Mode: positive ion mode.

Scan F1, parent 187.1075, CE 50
strong (>30%): 70.0651 [C4H8N+ (C4H7NO3 lost)]
medium (5-30%): 76.9966 133.9223 53.0478
Ion C8H15N2O3+, likely [M+H]+ of C8H14N2O3; structure open. Likely class: Carboxylic acids and derivatives. The spectrum may be mixed. Elutes at 8.3 min.
Candidates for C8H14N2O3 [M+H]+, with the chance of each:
- Alanyl-proline, CC(N)C(=O)N1CCCC1C(=O)O 0.35
- Methyl prolylglycinate, COC(=O)CNC(=O)C1CCCN1 0.04
- something else 0.61

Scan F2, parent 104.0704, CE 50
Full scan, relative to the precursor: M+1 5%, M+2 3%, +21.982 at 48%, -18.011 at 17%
strong (>30%): 58.0650 [C3H8N+ (CH2O2 lost)] 87.0440 [C4H7O2+ (NH3 lost)] 51.9479
Composition C4H10NO2+; not identified further. Elutes at 8.3 min.
Candidates, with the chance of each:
- gamma-Butyrolactone, O=C1CCCO1 as [M+NH4]+ 0.30
- 2-(dimethylamino)-2-hydroxyacetaldehyde, CN(C)C(O)C=O as [M+H]+ 0.05
- something else 0.65

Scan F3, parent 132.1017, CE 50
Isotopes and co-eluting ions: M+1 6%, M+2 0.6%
strong (>30%): 86.0963 [C5H12N+ (CH2O2 lost)]
medium (5-30%): 44.0495 [C2H6N+ (C4H8O2 lost)] 69.0699 [C5H9+ (CH5NO2 lost)] 132.1016 [C6H14NO2+ (precursor)]
Likely Leucine, CC(C)CC(N)C(=O)O or a close isomer (C6H13NO2, [M+H]+). Elutes at 8.3 min.
Candidates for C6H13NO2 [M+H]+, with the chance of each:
- Leucine, CC(C)CC(N)C(=O)O 0.82
- something else 0.18

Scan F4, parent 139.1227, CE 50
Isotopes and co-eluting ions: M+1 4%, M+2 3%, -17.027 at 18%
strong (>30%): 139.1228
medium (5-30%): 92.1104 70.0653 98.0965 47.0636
Best ion formula, uncertain: C8H15N2+. Elutes at 8.3 min.

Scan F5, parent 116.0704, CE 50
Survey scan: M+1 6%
strong (>30%): 70.0650 [C4H8N+ (CH2O2 lost)]
medium (5-30%): 116.0707 [C5H10NO2+ (precursor)] 92.9302 60.0346
Ion C5H10NO2+, likely [M+H]+ of C5H9NO2; structure open. Elutes at 8.3 min.
Candidates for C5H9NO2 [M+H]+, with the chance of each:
- Proline, O=C(O)C1CCCN1 0.37
- Allylglycine, C=CCC(N)C(=O)O 0.03
- something else 0.60

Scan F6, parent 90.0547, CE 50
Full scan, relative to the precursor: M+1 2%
strong (>30%): 44.0494 [C2H6N+ (CH2O2 lost)] 72.0809
medium (5-30%): 90.0550 [C3H8NO2+ (precursor)] 83.9287
Ion C3H8NO2+, likely [M+H]+ of C3H7NO2; structure open. Elutes at 8.4 min.
Candidates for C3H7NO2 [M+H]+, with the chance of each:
- Sarcosine, CNCC(=O)O 0.14
- Alanine, CC(N)C(=O)O 0.03
- something else 0.83

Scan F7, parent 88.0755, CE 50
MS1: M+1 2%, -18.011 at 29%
strong (>30%): 88.0757 [C4H10NO+ (precursor)] 70.0653 [C4H8N+ (H2O lost)] 43.0178 [C2H3O+ (C2H7N lost)]
medium (5-30%): 62.0617
Ion C4H10NO+, likely [M+H]+ of C4H9NO; structure open. Elutes at 8.4 min.
Candidates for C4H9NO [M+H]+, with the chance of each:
- 3-aminobut-3-en-2-ol, C=C(N)C(C)O 0.15
- 2-(1-Aziridinyl)ethanol, OCCN1CC1 0.07
- 2-aminobut-3-en-2-ol, C=CC(C)(N)O 0.05
- something else 0.73

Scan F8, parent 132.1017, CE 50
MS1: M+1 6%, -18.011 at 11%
strong (>30%): 86.0964 [C5H12N+ (CH2O2 lost)]
medium (5-30%): 44.0495 [C2H6N+ (C4H8O2 lost)] 132.1018 [C6H14NO2+ (precursor)] 69.0700 [C5H9+ (CH5NO2 lost)]
Likely Leucine, CC(C)CC(N)C(=O)O or a close isomer (C6H13NO2, [M+H]+). Likely class: Carboxylic acids and derivatives. Elutes at 8.4 min.
Candidates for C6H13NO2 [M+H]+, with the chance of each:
- Leucine, CC(C)CC(N)C(=O)O 0.82
- something else 0.18

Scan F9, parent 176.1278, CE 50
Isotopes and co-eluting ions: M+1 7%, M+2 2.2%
strong (>30%): 176.1284 [C8H18NO3+ (precursor)] 117.0549 [C5H9O3+ (C3H9N lost)] 89.0232 [C3H5O3+ (C5H13N lost)] 60.0806 [C3H10N+ (C5H8O3 lost)] 93.9702
medium (5-30%): 112.1189
Ion C8H18NO3+, likely [M+H]+ of C8H17NO3; structure open. Elutes at 8.4 min.
Candidates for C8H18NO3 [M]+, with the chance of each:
- 2-ethoxycarbonyloxyethyl(trimethyl)azanium, CCOC(=O)OCC[N+](C)(C)C 0.19
- something else 0.81

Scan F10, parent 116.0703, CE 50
strong (>30%): 70.0650 [C4H8N+ (CH2O2 lost)]
medium (5-30%): 116.0707 [C5H10NO2+ (precursor)] 72.0808 [C4H10N+ (CO2 lost)] 98.0956 49.9362
Ion C5H10NO2+, likely [M+H]+ of C5H9NO2; structure open. Elutes at 8.4 min.
Candidates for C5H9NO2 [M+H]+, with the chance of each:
- Proline, O=C(O)C1CCCN1 0.37
- something else 0.63

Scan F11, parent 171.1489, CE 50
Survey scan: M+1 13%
strong (>30%): 46.0651 [C2H8N+ (C7H11NO lost)] 72.0444 [C3H6NO+ (C6H13N lost)] 89.0711 [C3H9N2O+ (C6H10 lost)] 161.8352
Ion C9H19N2O+, likely [M+H]+ of C9H18N2O; structure open. Likely class: Organic carbonic acids and derivatives. Elutes at 8.4 min.
Candidates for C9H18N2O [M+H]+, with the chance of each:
- 3-Cyclohexyl-1,1-dimethylurea, CN(C)C(=O)NC1CCCCC1 0.13
- 1-Cyclohexyl-3-ethylurea, CCNC(=O)NC1CCCCC1 0.06
- something else 0.81

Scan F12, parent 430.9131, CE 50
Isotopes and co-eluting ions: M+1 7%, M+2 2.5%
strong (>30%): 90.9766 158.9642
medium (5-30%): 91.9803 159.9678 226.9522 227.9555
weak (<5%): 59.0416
Likely salt cluster ion: C6H6O12Na7+. Elutes at 8.5 min.

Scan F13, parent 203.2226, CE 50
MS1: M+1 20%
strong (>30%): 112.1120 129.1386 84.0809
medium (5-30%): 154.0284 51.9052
Ion C10H27N4+, likely [M+H]+ of C10H26N4; structure open. Some main peaks are unassigned, so the spectrum may be mixed. Elutes at 8.5 min.

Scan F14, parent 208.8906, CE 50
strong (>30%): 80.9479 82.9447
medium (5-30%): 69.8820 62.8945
Likely inorganic or metal-containing ion. Elutes at 8.5 min.

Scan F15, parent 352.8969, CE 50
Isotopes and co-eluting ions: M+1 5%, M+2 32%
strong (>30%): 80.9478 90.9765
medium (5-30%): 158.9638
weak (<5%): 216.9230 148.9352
Likely inorganic or metal-containing ion. Elutes at 8.5 min.

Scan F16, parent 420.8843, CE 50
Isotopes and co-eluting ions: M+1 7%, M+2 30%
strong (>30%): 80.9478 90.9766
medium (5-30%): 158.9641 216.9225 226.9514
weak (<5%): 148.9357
Likely inorganic or metal-containing ion. Elutes at 8.5 min.

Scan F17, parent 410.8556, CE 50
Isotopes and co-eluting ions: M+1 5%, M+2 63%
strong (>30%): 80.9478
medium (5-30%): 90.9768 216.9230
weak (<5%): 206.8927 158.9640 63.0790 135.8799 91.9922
Likely inorganic or metal-containing ion. Elutes at 8.5 min.

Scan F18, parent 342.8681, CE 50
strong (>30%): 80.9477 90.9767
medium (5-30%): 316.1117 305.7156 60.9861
Likely salt cluster ion: C3H3O6Cl2Na6+. Elutes at 8.5 min.

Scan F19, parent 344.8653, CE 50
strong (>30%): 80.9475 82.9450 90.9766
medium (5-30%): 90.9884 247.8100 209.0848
Likely inorganic or metal-containing ion. Elutes at 8.5 min.

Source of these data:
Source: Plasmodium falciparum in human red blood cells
MS platform: Thermo Orbitrap Exploris 240
Health: infected
Time: 12 h
Material: red blood cells
Dose: 41 µM
Strain: PfD7-GFP
Sample: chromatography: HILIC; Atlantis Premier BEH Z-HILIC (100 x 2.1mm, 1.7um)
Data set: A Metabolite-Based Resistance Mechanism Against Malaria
